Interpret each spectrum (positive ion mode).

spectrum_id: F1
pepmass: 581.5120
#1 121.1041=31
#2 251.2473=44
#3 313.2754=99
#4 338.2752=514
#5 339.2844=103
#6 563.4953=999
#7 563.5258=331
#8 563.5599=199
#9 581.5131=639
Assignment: The ion is C36H69O5+. A better scan would help confirm this. tR 7.7 min.

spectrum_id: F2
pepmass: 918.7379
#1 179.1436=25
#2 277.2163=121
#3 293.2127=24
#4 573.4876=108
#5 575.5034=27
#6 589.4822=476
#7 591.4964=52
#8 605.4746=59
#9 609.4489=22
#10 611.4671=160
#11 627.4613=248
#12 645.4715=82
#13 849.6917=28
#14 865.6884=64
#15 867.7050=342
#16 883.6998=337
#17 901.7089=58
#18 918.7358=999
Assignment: Best ion formula, uncertain: C55H100NO9+. tR 7.7 min.
Fragment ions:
  179.1436 C12H19O+
  277.2163 C18H29O2+
  293.2127 C18H29O3+
  573.4876 C37H65O4+
  575.5034 C37H67O4+
  589.4822 C37H65O5+
  591.4964 C37H67O5+
  605.4746 C37H65O6+
  645.4715 C39H65O7+
  865.6884 C55H93O7+
  883.6998 C55H95O8+
  901.7089 C55H97O9+
  918.7358 C55H100NO9+ precursor

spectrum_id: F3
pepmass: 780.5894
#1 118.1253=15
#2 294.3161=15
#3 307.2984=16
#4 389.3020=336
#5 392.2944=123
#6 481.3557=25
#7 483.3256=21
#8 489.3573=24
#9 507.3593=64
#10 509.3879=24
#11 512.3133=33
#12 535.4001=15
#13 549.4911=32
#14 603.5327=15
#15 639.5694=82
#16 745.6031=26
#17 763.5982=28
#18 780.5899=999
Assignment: The ion is C45H83NO7P+. tR 7.6 min.

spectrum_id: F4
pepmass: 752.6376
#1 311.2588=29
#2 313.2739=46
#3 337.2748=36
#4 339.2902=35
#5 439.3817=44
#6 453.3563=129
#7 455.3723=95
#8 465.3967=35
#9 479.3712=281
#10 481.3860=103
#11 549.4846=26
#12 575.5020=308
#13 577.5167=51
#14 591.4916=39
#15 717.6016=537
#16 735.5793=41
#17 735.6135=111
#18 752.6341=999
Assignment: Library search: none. Formula candidates: C45H86NO7+ (91% of fragment height). If C45H86NO7+: fragment formulas: 735.6135 C45H83O7+, 717.6016 C45H81O6+, 577.5167 C37H69O4+, 575.5020 C37H67O4+, 481.3860 C29H53O5+, 479.3712 C29H51O5+, 465.3967 C29H53O4+, 455.3723 C27H51O5+, 453.3563 C27H49O5+, 439.3817 C27H51O4+, 339.2902 C21H39O3+, 337.2748 C21H37O3+, 313.2739 C19H37O3+, 311.2588 C19H35O3+. Precursor loses NH3 to 735.6135, H2O + NH3 to 717.6016. tR 7.7 min.

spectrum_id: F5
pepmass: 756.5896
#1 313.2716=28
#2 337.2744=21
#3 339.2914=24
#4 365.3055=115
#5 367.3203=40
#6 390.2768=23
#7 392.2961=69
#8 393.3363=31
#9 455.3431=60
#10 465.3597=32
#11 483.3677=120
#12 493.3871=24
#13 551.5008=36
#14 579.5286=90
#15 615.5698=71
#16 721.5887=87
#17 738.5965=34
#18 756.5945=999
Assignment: The ion is C43H83NO7P+. Likely class: Glycerophospholipids. A better scan would help confirm this. Confidence 0.91. tR 7.7 min.
Fragment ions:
  337.2744 C21H37O3+
  339.2914 C21H39O3+
  365.3055 C23H41O3+
  367.3203 C23H43O3+
  390.2768 C20H41NO4P+
  393.3363 C25H45O3+
  615.5698 C41H75O3+
  756.5945 C43H83NO7P+ precursor

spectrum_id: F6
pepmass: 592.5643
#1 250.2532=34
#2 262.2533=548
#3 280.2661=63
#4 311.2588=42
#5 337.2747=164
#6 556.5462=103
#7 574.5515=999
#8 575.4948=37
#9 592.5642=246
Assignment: The ion is C38H74NO3+. tR 7.5 min.

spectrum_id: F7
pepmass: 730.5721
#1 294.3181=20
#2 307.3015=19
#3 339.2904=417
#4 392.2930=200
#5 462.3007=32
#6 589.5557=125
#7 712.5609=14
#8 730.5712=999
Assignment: A weak lead: PE O-36:2, C41H80NO7P, [M+H]+. Confidence 0.55. tR 7.6 min.
Fragment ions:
  294.3181 C20H40N+
  307.3015 C21H39O+
  339.2904 C21H39O3+
  462.3007 C23H45NO6P+
  589.5557 C39H73O3+
  730.5712 C41H81NO7P+ precursor

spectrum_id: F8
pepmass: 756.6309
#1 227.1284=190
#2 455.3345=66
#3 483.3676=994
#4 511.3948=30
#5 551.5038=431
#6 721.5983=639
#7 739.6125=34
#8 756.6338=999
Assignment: Best ion formula, uncertain: C44H86NO8+. tR 7.5 min.
Fragment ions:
  227.1284 C12H19O4+
  455.3345 C26H47O6+
  483.3676 C28H51O6+
  551.5038 C35H67O4+
  721.5983 C44H81O7+
  756.6338 C44H86NO8+ precursor

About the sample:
Sample origin: Homo sapiens
Material: white adipose tissue
Method: positive ion mode
Dose: 1 uM
Time: 7 days
Study: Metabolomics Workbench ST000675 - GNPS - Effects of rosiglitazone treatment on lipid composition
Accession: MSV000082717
